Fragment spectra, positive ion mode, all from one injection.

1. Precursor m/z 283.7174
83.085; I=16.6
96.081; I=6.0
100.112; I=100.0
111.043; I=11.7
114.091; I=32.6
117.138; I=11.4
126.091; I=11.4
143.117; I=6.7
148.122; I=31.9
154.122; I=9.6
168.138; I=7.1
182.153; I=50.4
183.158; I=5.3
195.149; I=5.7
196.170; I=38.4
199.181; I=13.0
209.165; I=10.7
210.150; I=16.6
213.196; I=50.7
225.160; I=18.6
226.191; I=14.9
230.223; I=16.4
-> Fragments with one fitting formula: 83.085 C6H11+. tR 3.8 min.

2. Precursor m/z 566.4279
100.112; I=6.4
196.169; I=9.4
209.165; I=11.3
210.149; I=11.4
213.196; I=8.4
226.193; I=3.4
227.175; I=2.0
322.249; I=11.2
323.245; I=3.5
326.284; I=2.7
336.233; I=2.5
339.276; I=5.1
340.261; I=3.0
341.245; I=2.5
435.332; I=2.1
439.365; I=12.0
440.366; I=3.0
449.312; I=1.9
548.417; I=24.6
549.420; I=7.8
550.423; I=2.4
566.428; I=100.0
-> Ion C30H56N5O5+, likely [M+H]+ of C30H55N5O5; structure open. Confidence 0.80. tR 3.8 min.
Annotated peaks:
  100.112: C6H14N+
  196.169: C12H22NO+
  209.165: C12H21N2O+
  210.149: C12H20NO2+
  213.196: C12H25N2O+
  227.175: C12H23N2O2+
  322.249: C18H32N3O2+
  326.284: C23H36N+
  435.332: C24H43N4O3+
  449.312: C24H41N4O4+
  548.417: C30H54N5O4+ loss of H2O
  566.428: C30H56N5O5+ (precursor)

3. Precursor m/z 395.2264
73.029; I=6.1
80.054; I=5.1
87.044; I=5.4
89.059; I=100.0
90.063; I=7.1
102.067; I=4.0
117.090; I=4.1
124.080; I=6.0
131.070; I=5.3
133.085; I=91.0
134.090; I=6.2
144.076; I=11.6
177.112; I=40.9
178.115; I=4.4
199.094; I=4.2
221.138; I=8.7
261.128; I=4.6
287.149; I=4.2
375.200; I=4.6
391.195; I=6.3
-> Reads as magnesium adduct ion (MgC18H33N3O5+). Confidence 0.52. tR 3.8 min.

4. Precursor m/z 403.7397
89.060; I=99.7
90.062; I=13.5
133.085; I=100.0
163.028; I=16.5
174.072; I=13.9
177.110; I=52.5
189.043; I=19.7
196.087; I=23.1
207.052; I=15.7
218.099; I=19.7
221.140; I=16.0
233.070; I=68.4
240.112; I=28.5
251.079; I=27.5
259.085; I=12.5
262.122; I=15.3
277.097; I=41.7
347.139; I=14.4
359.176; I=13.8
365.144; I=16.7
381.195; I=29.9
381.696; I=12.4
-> Fragments with one fitting formula: 133.085 C6H13O3+, 89.060 C4H9O2+. Often a marker: 133.085 (polyethylene glycol unit), 89.060 (polyethylene glycol unit); isomers are possible. tR 3.8 min.

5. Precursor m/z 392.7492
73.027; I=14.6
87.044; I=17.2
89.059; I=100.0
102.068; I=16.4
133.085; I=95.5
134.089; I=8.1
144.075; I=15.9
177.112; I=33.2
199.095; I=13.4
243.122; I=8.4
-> Fragments with one fitting formula: 89.059 C4H9O2+, 87.044 C4H7O2+. Often a marker: 89.059 (polyethylene glycol unit); isomers are possible. tR 3.8 min.

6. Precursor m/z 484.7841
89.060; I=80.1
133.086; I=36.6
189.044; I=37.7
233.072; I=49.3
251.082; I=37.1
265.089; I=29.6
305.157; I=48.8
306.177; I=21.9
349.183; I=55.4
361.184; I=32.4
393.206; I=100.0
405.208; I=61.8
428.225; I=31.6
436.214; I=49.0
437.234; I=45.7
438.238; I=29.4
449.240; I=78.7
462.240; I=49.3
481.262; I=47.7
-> Fragments with one fitting formula: 133.086 C6H13O3+, 89.060 C4H9O2+. Often a marker: 133.086 (polyethylene glycol unit), 89.060 (polyethylene glycol unit); isomers are possible. tR 3.8 min.

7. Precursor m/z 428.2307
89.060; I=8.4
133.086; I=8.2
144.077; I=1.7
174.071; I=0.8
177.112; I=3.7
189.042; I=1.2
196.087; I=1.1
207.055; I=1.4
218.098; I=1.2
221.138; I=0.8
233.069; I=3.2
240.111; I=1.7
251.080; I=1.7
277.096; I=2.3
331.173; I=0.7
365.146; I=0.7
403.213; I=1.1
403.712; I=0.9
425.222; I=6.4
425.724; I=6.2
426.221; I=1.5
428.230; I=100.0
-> Fragments with one fitting formula: 144.077 C5H10N3O2+, 133.086 C6H13O3+, 89.060 C4H9O2+. Often a marker: 133.086 (polyethylene glycol unit), 89.060 (polyethylene glycol unit); isomers are possible. tR 3.8 min.

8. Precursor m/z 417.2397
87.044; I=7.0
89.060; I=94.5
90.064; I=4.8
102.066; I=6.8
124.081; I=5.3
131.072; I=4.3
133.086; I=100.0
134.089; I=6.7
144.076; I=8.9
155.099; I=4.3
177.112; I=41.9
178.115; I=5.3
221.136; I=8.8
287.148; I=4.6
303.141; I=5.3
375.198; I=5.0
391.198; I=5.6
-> Reads as magnesium adduct ion (MgC13H37N4O9+). Confidence 0.59. tR 3.8 min.

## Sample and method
Source given for the study: Marine Sediment
Mass spectrometer: impact
Extract: 50% methanol
Material: marine reef sediment
Method: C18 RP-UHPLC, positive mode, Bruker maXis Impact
Study: SEED Sediment Samples Dec 2018
